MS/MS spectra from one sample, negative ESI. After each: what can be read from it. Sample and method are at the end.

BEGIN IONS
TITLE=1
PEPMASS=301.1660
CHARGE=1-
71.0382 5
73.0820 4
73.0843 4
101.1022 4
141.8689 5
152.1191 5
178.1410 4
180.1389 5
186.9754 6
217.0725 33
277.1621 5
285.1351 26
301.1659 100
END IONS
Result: Best ion formula, uncertain: C15H25O6-. RT = 3.7 min.
Assigned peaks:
  301.1659 precursor
  285.1351 C14H21O6-
  217.0725 C9H13O6-
Possible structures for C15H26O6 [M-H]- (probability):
  Tributyrin (C4:0), CCCC(=O)OCC(COC(=O)CCC)OC(=O)CCC 0.27
  not listed 0.73

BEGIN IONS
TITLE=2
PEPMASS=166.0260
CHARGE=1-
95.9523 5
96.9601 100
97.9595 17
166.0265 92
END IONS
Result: Ion C5H9O4S-, likely [M-H]- of C5H10O4S; structure open. Likely class: Organic sulfuric acids and derivatives. What was isolated is the M+1 isotope of that ion. RT = 2.5 min

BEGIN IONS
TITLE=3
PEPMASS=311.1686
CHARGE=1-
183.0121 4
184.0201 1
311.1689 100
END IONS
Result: [M-H]- of C17H28O3S; a weak lead is 4-undecan-3-ylbenzenesulfonic acid, CCCCCCCCC(CC)c1ccc(S(=O)(=O)O)cc1 or something close to it. RT = 2.7 min.
Assigned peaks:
  311.1689 precursor
  184.0201 C8H8O3S-•
  183.0121 C8H7O3S-
Possible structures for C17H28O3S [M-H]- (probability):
  4-undecan-3-ylbenzenesulfonic acid, CCCCCCCCC(CC)c1ccc(S(=O)(=O)O)cc1 0.15
  4-undecan-2-ylbenzenesulfonic acid, CCCCCCCCCC(C)c1ccc(S(=O)(=O)O)cc1 0.08
  C11-LAS, CCCCCCC(CCCC)c1ccc(S(=O)(=O)O)cc1 0.03
  not listed 0.74

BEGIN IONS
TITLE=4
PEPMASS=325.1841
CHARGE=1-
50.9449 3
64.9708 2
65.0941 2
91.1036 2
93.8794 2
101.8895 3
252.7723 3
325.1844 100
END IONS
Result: Composition C18H29O3S-; not identified further. A better scan would help confirm this. RT = 3.7 min

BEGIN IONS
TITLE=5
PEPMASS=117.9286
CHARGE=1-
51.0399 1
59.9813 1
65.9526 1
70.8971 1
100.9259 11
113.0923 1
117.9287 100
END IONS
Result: Reads as inorganic or metal-containing ion. RT = 2.8 min

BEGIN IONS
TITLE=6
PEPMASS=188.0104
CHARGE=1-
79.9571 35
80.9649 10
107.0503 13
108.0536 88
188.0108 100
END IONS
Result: Composition C7H7O4S-; not identified further. What was isolated is the M+1 isotope of that ion. RT = 2.3 min

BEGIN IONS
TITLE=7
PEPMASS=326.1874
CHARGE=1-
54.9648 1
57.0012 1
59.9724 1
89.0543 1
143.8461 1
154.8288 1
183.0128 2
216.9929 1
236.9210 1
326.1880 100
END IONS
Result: Composition C18H29O3S-; not identified further. What was isolated is the M+1 isotope of that ion. RT = 2.6 min

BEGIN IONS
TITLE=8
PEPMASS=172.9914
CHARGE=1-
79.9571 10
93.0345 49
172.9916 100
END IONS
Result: C6H6O4S, seen as [M-H]-; assigned to Phenylsulfate, O=S(=O)(O)Oc1ccccc1. Likely class: Organic sulfuric acids and derivatives. RT = 2.5 min.
Assigned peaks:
  172.9916 precursor
  93.0345 C6H5O-
Possible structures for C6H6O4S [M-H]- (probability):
  Phenylsulfate, O=S(=O)(O)Oc1ccccc1 0.91
  not listed 0.09

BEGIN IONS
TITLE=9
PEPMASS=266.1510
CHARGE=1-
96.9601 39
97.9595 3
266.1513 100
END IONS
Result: Likely Dodecyl sulfate, CCCCCCCCCCCCOS(=O)(=O)O or a close isomer (C12H26O4S, [M-H]-). What was isolated is the M+1 isotope of that ion. RT = 2.3 min

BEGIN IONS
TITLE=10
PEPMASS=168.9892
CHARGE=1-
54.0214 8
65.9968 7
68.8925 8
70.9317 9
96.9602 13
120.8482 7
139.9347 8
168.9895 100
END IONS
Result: Reads as inorganic or metal-containing ion. RT = 3.2 min

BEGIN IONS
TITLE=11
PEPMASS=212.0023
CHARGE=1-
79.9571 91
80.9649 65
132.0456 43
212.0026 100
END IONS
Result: Tentatively Indoxyl sulfate, O=S(=O)(O)Oc1c[nH]c2ccccc12 (C8H7NO4S, [M-H]-). RT = 2.6 min.
Assigned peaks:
  212.0026 precursor
  132.0456 C8H6NO-
  80.9649 HO3S-
Possible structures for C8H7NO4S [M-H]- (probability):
  Indoxyl sulfate, O=S(=O)(O)Oc1c[nH]c2ccccc12 0.64
  O=S(=O)(O)Oc1ccc2[nH]ccc2c1 (in silico) 0.03
  not listed 0.33

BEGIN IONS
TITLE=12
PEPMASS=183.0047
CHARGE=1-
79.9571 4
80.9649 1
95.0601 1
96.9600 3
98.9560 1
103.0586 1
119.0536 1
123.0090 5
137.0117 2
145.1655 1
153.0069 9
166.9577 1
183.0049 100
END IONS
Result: Ion C6H3N2O5-, likely [M-H]- of C6H4N2O5; structure open. RT = 2.4 min

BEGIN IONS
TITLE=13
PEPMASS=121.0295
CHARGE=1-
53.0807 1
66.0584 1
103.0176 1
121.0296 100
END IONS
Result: Composition C7H5O2-; not identified further. RT = 2.9 min

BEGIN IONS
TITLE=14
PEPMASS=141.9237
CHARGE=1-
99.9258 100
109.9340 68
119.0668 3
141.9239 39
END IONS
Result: Reads as inorganic or metal-containing ion. RT = 3.6 min

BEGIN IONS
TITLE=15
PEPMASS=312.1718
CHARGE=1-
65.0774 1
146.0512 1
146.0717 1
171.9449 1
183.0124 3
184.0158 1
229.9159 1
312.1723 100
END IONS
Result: Composition C17H27O3S-; not identified further. What was isolated is the M+1 isotope of that ion. RT = 2.7 min

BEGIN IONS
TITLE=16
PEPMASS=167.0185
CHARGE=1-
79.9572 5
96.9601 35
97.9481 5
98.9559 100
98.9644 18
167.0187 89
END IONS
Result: Reads as inorganic or metal-containing ion. RT = 2.5 min

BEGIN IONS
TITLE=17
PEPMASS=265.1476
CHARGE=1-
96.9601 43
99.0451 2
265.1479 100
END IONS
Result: Likely Dodecyl sulfate, CCCCCCCCCCCCOS(=O)(=O)O or a close isomer (C12H26O4S, [M-H]-). Likely class: Organic sulfuric acids and derivatives. RT = 2.4 min.
Assigned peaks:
  265.1479 precursor
  99.0451 C5H7O2-
  96.9601 HO4S-
Possible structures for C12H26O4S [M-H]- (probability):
  Dodecyl sulfate, CCCCCCCCCCCCOS(=O)(=O)O 0.80
  not listed 0.20

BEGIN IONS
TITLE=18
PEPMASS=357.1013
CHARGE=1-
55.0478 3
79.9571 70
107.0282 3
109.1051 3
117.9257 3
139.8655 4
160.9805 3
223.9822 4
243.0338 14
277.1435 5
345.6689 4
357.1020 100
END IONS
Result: Formula candidates: C16H21O7S-, score 0.41. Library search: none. RT = 3.3 min

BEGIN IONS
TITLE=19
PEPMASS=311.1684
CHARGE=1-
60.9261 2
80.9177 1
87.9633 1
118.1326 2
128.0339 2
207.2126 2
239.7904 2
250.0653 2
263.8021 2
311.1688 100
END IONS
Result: Best ion formula, uncertain: C17H27O3S-. A better scan would help confirm this. RT = 3.6 min

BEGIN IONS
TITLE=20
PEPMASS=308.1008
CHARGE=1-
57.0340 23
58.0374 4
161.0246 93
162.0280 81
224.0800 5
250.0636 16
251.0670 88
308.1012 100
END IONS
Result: Composition C19H15O4-; not identified further. What was isolated is the M+1 isotope of that ion. RT = 3.2 min

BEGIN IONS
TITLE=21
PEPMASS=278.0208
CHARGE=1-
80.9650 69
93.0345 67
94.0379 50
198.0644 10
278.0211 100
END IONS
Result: Ion C13H9O5S-, likely [M-H]- of C13H10O5S; structure open. What was isolated is the M+1 isotope of that ion. RT = 2.5 min

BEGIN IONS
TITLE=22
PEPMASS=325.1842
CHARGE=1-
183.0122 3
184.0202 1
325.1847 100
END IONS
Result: [M-H]- of C18H30O3S; a weak lead is 4-dodecan-4-ylbenzenesulfonic acid, CCCCCCCCC(CCC)c1ccc(S(=O)(=O)O)cc1 or something close to it. Likely class: Benzene and substituted derivatives. RT = 2.7 min.
Assigned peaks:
  325.1847 precursor
  184.0202 C8H8O3S-•
  183.0122 C8H7O3S-
Possible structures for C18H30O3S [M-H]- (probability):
  4-dodecan-2-ylbenzenesulfonic acid, CCCCCCCCCCC(C)c1ccc(S(=O)(=O)O)cc1 0.18
  4-dodecan-3-ylbenzenesulfonic acid, CCCCCCCCCC(CC)c1ccc(S(=O)(=O)O)cc1 0.12
  4-dodecan-4-ylbenzenesulfonic acid, CCCCCCCCC(CCC)c1ccc(S(=O)(=O)O)cc1 0.05
  4-dodecan-5-ylbenzenesulfonic acid, CCCCCCCC(CCCC)c1ccc(S(=O)(=O)O)cc1 0.03
  not listed 0.62

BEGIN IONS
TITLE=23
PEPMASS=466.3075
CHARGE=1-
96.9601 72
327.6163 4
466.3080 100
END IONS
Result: Likely cholesterol sulfate, CC(C)CCCC(C)C1CCC2C3CC=C4CC(OS(=O)(=O)O)CCC4(C)C3CCC12C or a close isomer (C27H46O4S, [M-H]-). Likely class: Steroids and steroid derivatives. What was isolated is the M+1 isotope of that ion. RT = 2.3 min

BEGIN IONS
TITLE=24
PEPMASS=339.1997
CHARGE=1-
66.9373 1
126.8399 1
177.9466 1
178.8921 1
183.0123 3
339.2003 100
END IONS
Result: Formula candidates: C19H31O3S-, score 0.13. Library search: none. RT = 2.8 min

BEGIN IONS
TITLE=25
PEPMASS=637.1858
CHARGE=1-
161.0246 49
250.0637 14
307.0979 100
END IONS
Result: Formula candidates: C21H38N2O18P-, score 0.09. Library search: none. RT = 3.2 min

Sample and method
Organism: Mus musculus
Acquired on: Thermo Exactive Plus Orbitrap
Study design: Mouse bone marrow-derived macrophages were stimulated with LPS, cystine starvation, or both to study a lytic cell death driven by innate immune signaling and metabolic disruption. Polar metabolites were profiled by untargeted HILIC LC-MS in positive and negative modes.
Sample metadata: method: HILIC, negative mode; material: bone marrow-derived macrophages; treatment: medium control (no LPS, complete medium); genotype: wild type; time: 9 h
Project: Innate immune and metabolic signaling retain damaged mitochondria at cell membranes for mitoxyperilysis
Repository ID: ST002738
